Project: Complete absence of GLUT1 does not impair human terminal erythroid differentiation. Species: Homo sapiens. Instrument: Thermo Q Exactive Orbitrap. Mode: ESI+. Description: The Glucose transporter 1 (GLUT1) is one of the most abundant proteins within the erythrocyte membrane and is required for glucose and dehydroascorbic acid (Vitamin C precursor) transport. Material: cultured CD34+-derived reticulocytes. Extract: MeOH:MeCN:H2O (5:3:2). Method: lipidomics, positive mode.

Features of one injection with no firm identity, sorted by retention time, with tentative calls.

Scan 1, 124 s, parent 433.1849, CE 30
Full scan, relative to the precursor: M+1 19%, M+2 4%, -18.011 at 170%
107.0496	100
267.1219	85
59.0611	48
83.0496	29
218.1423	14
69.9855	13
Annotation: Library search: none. No confident formula.

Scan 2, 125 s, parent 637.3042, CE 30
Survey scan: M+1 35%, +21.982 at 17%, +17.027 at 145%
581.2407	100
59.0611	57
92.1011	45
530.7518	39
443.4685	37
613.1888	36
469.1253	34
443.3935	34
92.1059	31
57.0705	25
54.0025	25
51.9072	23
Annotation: Best ion formula, uncertain: C33H51O8P2+. This scan alone may not settle the call. Much of the strong signal is not assigned to this ion.

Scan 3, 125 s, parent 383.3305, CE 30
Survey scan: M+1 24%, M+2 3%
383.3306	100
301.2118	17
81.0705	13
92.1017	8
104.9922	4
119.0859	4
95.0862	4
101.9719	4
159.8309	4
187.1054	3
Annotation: Ion formula C27H43O+; adduct and structure open. This scan alone may not settle the call.

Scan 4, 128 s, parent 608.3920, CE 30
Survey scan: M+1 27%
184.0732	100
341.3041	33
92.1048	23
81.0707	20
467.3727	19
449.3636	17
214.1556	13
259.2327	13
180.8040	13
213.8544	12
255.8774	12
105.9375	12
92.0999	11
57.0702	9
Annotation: Best ion formula, uncertain: C30H59NO9P+. This scan alone may not settle the call.

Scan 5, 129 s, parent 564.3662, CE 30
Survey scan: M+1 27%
173.0807	100	C8H13O4+
99.0445	44	C5H7O2+
71.0499	33	C4H7O+
184.0739	32	C5H15NO4P+
92.1013	25
309.2770	16
294.3152	15
502.9060	14
129.0548	14	C6H9O3+
173.9835	14
558.6375	12
393.0328	12
Annotation: Best ion formula, uncertain: C28H55NO8P+.

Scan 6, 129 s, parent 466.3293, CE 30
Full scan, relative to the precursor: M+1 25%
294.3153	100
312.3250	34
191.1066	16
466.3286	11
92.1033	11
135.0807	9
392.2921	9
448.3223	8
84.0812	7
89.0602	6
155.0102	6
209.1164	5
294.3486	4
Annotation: Ion formula C23H49NO6P+; adduct and structure open.

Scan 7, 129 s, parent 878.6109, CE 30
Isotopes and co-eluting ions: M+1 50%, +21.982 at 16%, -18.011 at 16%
184.0732	100	C5H15NO4P+
86.0968	7	C5H12N+
681.6361	7
563.7429	6
253.1019	6	C20H13+
92.1034	5
606.0191	5
71.9677	5
Annotation: Best ion formula, uncertain: C46H89NO12P+. This scan alone may not settle the call.
Candidates for C46H90NO13P [M+H-H2O]+, with the chance of each: CCCCCCCCCCCCCCCC(=O)OCC(COC1OC(COP(=O)([O-])OCC[N+](C)(C)C)C(O)C(O)C1O)OC(=O)CCCCCCCCCCCCCCC, p=0.26 | something else, p=0.74

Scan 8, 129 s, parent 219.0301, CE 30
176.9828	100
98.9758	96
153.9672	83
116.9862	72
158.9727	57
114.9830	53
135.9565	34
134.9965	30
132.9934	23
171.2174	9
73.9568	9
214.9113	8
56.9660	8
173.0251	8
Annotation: Reads as inorganic or metal-containing ion. The spectrum may be mixed.
